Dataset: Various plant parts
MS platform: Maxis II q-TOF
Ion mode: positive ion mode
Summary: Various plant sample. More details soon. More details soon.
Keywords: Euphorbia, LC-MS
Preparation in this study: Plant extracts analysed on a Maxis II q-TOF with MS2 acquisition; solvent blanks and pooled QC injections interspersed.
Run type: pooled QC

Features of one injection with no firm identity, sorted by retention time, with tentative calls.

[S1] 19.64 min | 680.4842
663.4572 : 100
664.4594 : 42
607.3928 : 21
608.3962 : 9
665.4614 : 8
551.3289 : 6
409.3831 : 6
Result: Tentatively Tris(2,4-di-tert-butylphenyl)phosphate, CC(C)(C)c1ccc(OP(=O)(Oc2ccc(C(C)(C)C)cc2C(C)(C)C)Oc2ccc(C(C)(C)C)cc2C(C)(C)C)c(C(C)(C)C)c1 (C42H63O4P, [M+NH4]+). This scan alone may not settle the call. Confidence 0.59.
Possible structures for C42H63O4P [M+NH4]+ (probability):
Tris(2,4-di-tert-butylphenyl)phosphate, CC(C)(C)c1ccc(OP(=O)(Oc2ccc(C(C)(C)C)cc2C(C)(C)C)Oc2ccc(C(C)(C)C)cc2C(C)(C)C)c(C(C)(C)C)c1 (59%)
something else (41%)
Fragment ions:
663.4572: C42H64O4P+
607.3928: C38H56O4P+
551.3289: C34H48O4P+
409.3831: C30H49+

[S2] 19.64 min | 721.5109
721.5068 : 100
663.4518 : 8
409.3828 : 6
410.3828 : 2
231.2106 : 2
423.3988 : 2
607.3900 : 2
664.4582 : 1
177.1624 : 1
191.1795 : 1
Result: No annotation.

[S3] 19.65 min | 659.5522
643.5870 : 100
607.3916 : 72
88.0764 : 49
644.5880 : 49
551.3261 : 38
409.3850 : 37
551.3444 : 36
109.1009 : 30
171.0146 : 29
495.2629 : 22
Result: Low-mass fragments fit 88.0764 C4H10NO+.

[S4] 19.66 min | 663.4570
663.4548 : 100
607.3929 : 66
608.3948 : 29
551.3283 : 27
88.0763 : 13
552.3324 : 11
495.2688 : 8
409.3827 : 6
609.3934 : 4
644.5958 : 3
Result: [M+H]+ of C42H63O4P, probably Tris(2,4-di-tert-butylphenyl)phosphate, CC(C)(C)c1ccc(OP(=O)(Oc2ccc(C(C)(C)C)cc2C(C)(C)C)Oc2ccc(C(C)(C)C)cc2C(C)(C)C)c(C(C)(C)C)c1. Likely class: Organic phosphoric acids and derivatives. This scan alone may not settle the call. Confidence 0.82.
Possible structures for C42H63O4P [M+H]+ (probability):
Tris(2,4-di-tert-butylphenyl)phosphate, CC(C)(C)c1ccc(OP(=O)(Oc2ccc(C(C)(C)C)cc2C(C)(C)C)Oc2ccc(C(C)(C)C)cc2C(C)(C)C)c(C(C)(C)C)c1 (82%)
something else (18%)
Fragment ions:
663.4548: precursor
607.3929: C38H56O4P+
551.3283: C34H48O4P+
495.2688: C30H40O4P+
409.3827: C30H49+

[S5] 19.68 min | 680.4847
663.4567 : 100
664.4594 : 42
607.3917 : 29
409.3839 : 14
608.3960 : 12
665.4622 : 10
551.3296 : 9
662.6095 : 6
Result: Tentatively Tris(2,4-di-tert-butylphenyl)phosphate, CC(C)(C)c1ccc(OP(=O)(Oc2ccc(C(C)(C)C)cc2C(C)(C)C)Oc2ccc(C(C)(C)C)cc2C(C)(C)C)c(C(C)(C)C)c1 (C42H63O4P, [M+NH4]+). Confidence 0.66.
Possible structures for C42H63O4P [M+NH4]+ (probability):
Tris(2,4-di-tert-butylphenyl)phosphate, CC(C)(C)c1ccc(OP(=O)(Oc2ccc(C(C)(C)C)cc2C(C)(C)C)Oc2ccc(C(C)(C)C)cc2C(C)(C)C)c(C(C)(C)C)c1 (66%)
something else (34%)
Fragment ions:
663.4567: C42H64O4P+
607.3917: C38H56O4P+
551.3296: C34H48O4P+
409.3839: C30H49+

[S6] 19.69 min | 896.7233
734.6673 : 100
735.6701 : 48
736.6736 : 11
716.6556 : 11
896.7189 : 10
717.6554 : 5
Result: Precursor loses C6H10O5 to 734.6673, C6H12O6 to 716.6556.

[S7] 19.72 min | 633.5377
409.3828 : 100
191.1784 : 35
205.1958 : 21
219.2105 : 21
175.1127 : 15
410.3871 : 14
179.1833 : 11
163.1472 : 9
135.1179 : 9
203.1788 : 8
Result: Tentative composition C40H73O5+. This scan alone may not settle the call. Some main peaks are unassigned, so the spectrum may be mixed.

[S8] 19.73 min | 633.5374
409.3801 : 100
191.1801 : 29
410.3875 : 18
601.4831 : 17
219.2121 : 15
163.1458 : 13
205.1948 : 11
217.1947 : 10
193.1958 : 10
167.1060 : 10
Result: Tentative composition C40H73O5+. This scan alone may not settle the call. Some main peaks are unassigned, so the spectrum may be mixed.
